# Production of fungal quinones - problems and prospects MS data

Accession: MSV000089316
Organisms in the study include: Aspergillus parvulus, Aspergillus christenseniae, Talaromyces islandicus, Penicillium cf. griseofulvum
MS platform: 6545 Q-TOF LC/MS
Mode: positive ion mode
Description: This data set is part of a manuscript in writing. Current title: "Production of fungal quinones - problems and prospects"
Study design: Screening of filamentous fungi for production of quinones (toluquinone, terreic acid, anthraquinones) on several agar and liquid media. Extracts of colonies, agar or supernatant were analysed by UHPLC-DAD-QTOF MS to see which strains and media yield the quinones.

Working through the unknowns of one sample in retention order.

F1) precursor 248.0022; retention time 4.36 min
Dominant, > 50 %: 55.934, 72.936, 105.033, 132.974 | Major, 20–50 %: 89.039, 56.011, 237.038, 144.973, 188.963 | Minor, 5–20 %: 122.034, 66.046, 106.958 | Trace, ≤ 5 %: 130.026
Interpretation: By mass alone: 89.039 C7H5+. Formula: undetermined. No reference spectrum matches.

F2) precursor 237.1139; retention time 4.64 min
Dominant, > 50 %: 133.101 [C10H13+], 201.092 | Major, 20–50 %: 145.101 [C11H13+], 105.069 [C8H9+], 189.090 [C12H13O2+], 145.064 [C10H9O+], 219.103 | Minor, 5–20 %: 175.110 [C12H15O+], 121.101 [C9H13+], 167.069 [C9H11O3+], 79.054 [C6H7+], 117.070 [C9H9+], 165.088, 109.027 [C6H5O2+], 157.100 [C12H13+], 119.084 [C9H11+], 173.096 [C12H13O+], 57.032 [C3H5O+], 157.064 [C11H9O+], 195.912, 207.101 [C12H15O3+], 147.080 [C10H11O+]
Interpretation: Likely formula C13H16O4 ([M+H]+, ion C13H17O4+). (p = 0.89)

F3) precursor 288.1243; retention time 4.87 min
Dominant, > 50 %: 70.065 [C4H8N+], 150.091 [C9H12NO+] | Major, 20–50 %: 219.065 [C12H11O4+], 139.040, 135.044 [C8H7O2+], 288.124 [C16H18NO4+ (precursor)], 191.071 | Minor, 5–20 %: 85.028 [C4H5O2+], 162.090 [C10H12NO+], 69.057, 179.070 [C10H11O3+], 204.101 [C12H14NO2+], 132.080 [C9H10N+], 161.023 [C9H5O3+], 230.084, 212.951, 94.996, 252.100 [C16H14NO2+] | Trace, ≤ 5 %: 244.132 [C15H18NO2+], 165.055 [C9H9O3+], 164.988, 202.085 [C12H12NO2+]
Interpretation: Likely formula C16H17NO4 ([M+H]+, ion C16H18NO4+). (p = 0.77)

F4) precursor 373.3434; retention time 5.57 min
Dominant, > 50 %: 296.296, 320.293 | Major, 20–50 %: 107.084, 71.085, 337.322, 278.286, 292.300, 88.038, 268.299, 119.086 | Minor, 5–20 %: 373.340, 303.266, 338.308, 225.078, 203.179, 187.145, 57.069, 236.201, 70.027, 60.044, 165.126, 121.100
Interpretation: Ion formula C21H45N2O3+; adduct and structure open. A better scan would help confirm this.

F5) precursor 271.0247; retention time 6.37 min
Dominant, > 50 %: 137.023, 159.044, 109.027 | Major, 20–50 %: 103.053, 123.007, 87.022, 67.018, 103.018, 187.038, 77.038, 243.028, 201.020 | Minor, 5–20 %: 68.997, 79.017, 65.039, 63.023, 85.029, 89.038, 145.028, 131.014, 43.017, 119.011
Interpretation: Ion formula C14H7O6+; adduct and structure open. Another ion of the same compound would help confirm this.

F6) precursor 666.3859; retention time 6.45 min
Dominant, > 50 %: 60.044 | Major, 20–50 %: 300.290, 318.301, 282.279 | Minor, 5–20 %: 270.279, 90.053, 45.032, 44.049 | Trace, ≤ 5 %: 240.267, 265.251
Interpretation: By mass alone: 60.044 C2H6NO+, 44.049 C2H6N+. Formula: undetermined. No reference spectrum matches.

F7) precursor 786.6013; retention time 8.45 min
Dominant, > 50 %: 786.600 [C44H85NO8P+ (precursor)] | Minor, 5–20 %: 184.074 [C5H15NO4P+] | Trace, ≤ 5 %: 125.000 [C2H6O4P+]
Interpretation: Tentative composition C44H85NO8P+. Likely class: Glycerophospholipids. (p = 0.81)

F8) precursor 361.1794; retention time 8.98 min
Dominant, > 50 %: 79.054 [C6H7+], 83.049 [C5H7O+], 105.034, 57.069 [C4H9+] | Minor, 5–20 %: 136.954, 86.945 | Trace, ≤ 5 %: 105.060
Interpretation: Tentative composition C22H26NaO3+. Another ion of the same compound would help confirm this. (p = 0.83)

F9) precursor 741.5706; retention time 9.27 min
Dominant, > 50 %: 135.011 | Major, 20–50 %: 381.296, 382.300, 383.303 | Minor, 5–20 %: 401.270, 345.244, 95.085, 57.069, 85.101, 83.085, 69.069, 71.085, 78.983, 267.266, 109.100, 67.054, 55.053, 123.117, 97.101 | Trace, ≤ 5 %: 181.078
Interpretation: By mass alone: 123.117 C9H15+, 97.101 C7H13+, 95.085 C7H11+, 85.101 C6H13+, 83.085 C6H11+, 71.085 C5H11+, 69.069 C5H9+, 67.054 C5H7+, 57.069 C4H9+, 55.053 C4H7+. Formula: undetermined. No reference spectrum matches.

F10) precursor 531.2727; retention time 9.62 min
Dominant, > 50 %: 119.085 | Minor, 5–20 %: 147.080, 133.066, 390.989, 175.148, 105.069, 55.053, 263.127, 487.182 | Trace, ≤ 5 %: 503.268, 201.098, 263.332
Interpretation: By mass alone: 119.085 C9H11+, 105.069 C8H9+. Formula: undetermined. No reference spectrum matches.

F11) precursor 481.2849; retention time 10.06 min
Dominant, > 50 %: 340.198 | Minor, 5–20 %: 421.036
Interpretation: Tentative composition C28H43NaO3P+. Another ion of the same compound would help confirm this.

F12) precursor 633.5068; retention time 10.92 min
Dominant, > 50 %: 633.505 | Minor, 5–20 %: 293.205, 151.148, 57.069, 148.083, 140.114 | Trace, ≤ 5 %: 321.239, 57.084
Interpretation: By mass alone: 151.148 C11H19+, 57.069 C4H9+. Candidate ion formulas, none certain: C34H69N2O8+, score 0.23. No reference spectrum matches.

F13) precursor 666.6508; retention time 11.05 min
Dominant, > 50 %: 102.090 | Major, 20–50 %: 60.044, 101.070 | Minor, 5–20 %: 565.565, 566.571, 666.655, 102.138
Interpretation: By mass alone: 101.070 C4H9N2O+, 60.044 C2H6NO+. Formula: undetermined. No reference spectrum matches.

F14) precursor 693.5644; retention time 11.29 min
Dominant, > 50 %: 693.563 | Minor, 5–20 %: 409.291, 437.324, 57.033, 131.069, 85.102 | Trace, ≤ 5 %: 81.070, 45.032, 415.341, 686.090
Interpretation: By mass alone: 85.102 C6H13+, 81.070 C6H9+, 57.033 C3H5O+. Formula: undetermined. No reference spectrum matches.
